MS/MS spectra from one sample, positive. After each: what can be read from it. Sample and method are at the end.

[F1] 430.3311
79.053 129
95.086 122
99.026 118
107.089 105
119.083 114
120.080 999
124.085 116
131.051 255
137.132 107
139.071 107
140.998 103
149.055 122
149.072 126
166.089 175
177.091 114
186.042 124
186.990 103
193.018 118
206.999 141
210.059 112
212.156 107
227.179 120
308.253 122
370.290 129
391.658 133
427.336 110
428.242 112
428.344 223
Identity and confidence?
Composition C27H44NO3+; not identified further. Much of the strong signal is not assigned to this ion. RT 9.0 min.

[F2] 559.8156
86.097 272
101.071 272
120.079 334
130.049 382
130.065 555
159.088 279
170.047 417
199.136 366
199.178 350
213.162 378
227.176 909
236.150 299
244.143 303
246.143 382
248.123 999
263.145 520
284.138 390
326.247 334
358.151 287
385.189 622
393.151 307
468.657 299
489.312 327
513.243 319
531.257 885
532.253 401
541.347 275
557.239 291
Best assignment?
Small ions: 130.065 C9H8N+, 101.071 C4H9N2O+, 86.097 C5H12N+. Possible markers: 130.065 (indole methylene), 86.097 (leucine or isoleucine immonium). No confident formula. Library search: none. RT 4.4 min.

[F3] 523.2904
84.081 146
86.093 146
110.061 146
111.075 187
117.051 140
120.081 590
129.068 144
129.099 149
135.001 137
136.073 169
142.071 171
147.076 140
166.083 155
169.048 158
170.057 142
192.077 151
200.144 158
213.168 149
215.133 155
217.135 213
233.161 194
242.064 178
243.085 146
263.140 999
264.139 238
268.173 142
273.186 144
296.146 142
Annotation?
Small ions: 147.076 C5H11N2O3+, 120.081 C8H10N+, 84.081 C5H10N+. Possible markers: 120.081 (phenylalanine immonium). No confident formula. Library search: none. RT 4.4 min.

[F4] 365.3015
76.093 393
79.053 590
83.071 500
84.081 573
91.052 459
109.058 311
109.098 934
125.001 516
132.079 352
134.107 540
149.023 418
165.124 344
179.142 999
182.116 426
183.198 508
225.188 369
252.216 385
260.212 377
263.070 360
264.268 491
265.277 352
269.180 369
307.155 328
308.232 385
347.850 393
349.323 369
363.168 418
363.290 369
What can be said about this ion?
Small ions: 84.081 C5H10N+, 79.053 C6H7+. Possible markers: 84.081 (lysine or pipecolate immonium). No confident formula. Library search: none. RT 9.7 min.

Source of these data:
Sample origin: Mus musculus
Instrument: maXis
Extract: ethanol-water (9:1)
Genotype: specific pathogen free
Health: healthy
Method: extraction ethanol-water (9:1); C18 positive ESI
Sex: female
Dataset: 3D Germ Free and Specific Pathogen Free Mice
